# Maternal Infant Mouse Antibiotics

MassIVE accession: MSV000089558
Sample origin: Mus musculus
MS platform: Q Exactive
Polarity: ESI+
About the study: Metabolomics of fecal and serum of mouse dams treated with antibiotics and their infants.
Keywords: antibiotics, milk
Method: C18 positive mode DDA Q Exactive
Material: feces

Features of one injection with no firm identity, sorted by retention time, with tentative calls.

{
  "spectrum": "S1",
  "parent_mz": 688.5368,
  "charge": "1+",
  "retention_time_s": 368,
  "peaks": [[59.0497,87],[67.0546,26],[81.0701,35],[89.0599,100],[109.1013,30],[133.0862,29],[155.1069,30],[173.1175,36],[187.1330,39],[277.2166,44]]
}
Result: Candidate ion formulas, none certain: C38H74NO9+, score 0.84. Top candidate: [M+H]+ of C38H73NO9. Under C38H74NO9+: fragments: 277.2166 C18H29O2+, 59.0497 C3H7O+. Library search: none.

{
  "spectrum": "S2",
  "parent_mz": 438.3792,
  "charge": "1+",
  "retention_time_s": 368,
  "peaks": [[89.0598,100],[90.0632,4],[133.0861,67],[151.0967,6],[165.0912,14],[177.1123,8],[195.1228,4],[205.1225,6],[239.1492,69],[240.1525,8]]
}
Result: Fragments: 239.1492 C10H23O6+, 165.0912 C10H13O2+, 151.0967 C6H15O4+. Likely formula C23H48O6 ([M+NH4]+, ion C23H52NO6+). Confidence 0.89.
Candidates for C23H48O6 [M+NH4]+, with the chance of each: 2-[2-[2-[2-(2-tridecoxyethoxy)ethoxy]ethoxy]ethoxy]ethanol, CCCCCCCCCCCCCOCCOCCOCCOCCOCCO 13%; CCCCCCCCCCCC(C)OCCOCCOCCOCCOCCO (in silico) 8%; CCCCCCCC(CCCCC)OCCOCCOCCOCCOCCO 3%; not listed 76%

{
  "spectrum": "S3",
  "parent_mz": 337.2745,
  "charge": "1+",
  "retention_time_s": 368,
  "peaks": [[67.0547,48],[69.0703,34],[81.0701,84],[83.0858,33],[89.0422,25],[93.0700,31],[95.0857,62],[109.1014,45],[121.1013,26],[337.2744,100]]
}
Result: Low-mass fragments fit 109.1014 C8H13+, 95.0857 C7H11+, 81.0701 C6H9+, 69.0703 C5H9+, 67.0547 C5H7+. No confident formula. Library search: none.

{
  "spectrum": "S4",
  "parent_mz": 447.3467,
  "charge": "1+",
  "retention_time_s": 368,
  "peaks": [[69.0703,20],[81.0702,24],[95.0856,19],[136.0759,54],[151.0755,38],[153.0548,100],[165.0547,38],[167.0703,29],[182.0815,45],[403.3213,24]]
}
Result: Ion formula probably C28H47O4+. A better scan would help confirm this. Confidence 0.88.

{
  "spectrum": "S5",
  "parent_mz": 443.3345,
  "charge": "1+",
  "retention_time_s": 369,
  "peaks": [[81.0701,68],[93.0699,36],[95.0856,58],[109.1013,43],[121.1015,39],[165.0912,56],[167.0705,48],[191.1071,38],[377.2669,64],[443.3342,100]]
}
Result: Low-mass fragments fit 167.0705 C9H11O3+, 165.0912 C10H13O2+, 109.1013 C8H13+, 95.0856 C7H11+, 81.0701 C6H9+. No confident formula. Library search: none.

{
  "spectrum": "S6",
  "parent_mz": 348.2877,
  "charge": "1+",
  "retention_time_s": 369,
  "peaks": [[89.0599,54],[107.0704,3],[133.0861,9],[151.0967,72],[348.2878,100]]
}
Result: Low-mass fragments fit 151.0967 C6H15O4+, 89.0599 C4H9O2+. Commonly read as 89.0599 (polyethylene glycol unit), though other structures fit. No confident formula. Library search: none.

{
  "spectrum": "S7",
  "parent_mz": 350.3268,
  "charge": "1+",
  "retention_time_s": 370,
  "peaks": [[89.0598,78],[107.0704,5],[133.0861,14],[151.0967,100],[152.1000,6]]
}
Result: Fragment formulas: 151.0967 C6H15O4+, 107.0704 C4H11O3+. Tentatively 2-[2-(2-tridecoxyethoxy)ethoxy]ethanol, CCCCCCCCCCCCCOCCOCCOCCO or a related isomer (C19H40O4, [M+NH4]+). Likely class: Organooxygen compounds. Confidence 0.50.
Candidates for C19H40O4 [M+NH4]+, with the chance of each: 2-[2-(2-tridecoxyethoxy)ethoxy]ethanol, CCCCCCCCCCCCCOCCOCCOCCO 50%; 2-[2-(2-tridecan-2-yloxyethoxy)ethoxy]ethanol, CCCCCCCCCCCC(C)OCCOCCOCCO 9%; not listed 41%

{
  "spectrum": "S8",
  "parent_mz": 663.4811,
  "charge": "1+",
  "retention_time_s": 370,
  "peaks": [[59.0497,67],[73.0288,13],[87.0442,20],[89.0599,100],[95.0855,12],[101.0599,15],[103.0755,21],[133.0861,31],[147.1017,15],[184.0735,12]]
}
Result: Likely formula C37H68O8 ([M+Na]+, ion C37H68NaO8+). This ion alone may not settle the call. Confidence 0.87.

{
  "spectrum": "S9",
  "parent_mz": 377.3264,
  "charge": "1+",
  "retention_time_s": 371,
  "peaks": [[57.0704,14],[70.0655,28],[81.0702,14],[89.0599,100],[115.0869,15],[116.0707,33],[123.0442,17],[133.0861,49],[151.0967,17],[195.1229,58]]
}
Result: Low-mass fragments fit 151.0967 C6H15O4+, 123.0442 C7H7O2+, 116.0707 C5H10NO2+, 89.0599 C4H9O2+, 70.0655 C4H8N+. Commonly read as 89.0599 (polyethylene glycol unit), 70.0655 (proline immonium), though other structures fit. No confident formula. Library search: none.

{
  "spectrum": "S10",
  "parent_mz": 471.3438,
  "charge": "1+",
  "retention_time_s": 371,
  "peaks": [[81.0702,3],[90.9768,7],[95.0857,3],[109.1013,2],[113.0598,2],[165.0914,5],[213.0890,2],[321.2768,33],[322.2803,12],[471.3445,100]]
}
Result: Ion formula probably C28H48NaO4+. A better scan would help confirm this. Confidence 0.71.

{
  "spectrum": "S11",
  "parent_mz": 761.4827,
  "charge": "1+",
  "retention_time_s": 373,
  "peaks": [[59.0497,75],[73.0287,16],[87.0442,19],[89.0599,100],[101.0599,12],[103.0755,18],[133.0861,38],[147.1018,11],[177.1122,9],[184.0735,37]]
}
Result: Low-mass fragments fit 103.0755 C5H11O2+, 89.0599 C4H9O2+, 87.0442 C4H7O2+, 73.0287 C3H5O2+, 59.0497 C3H7O+. Commonly read as 89.0599 (polyethylene glycol unit), though other structures fit. No confident formula. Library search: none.

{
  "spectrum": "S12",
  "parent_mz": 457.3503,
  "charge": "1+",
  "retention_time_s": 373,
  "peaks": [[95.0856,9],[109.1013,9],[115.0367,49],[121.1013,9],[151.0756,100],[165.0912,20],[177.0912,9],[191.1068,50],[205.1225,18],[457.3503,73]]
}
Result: Low-mass fragments fit 165.0912 C10H13O2+, 151.0756 C9H11O2+, 109.1013 C8H13+, 95.0856 C7H11+. No confident formula. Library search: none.

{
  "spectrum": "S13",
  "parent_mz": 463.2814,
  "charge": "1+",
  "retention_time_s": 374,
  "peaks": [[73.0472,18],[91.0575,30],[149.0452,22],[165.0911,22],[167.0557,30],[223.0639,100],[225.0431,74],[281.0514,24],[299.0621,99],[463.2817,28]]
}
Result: Low-mass fragments fit 165.0911 C10H13O2+. No confident formula. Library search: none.

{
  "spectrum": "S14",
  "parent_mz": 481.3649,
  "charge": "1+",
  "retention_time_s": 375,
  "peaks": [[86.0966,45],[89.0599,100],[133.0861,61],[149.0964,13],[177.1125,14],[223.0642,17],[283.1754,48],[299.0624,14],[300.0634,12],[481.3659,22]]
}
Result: Low-mass fragments fit 149.0964 C10H13O+, 89.0599 C4H9O2+, 86.0966 C5H12N+. Commonly read as 89.0599 (polyethylene glycol unit), 86.0966 (leucine or isoleucine immonium), though other structures fit. No confident formula. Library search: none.

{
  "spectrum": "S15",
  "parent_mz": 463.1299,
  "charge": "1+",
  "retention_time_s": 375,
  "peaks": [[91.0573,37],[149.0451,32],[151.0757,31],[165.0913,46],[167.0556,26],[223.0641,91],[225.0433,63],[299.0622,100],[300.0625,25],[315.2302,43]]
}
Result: Low-mass fragments fit 165.0913 C10H13O2+, 151.0757 C9H11O2+, 149.0451 C5H9O5+. No confident formula. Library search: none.
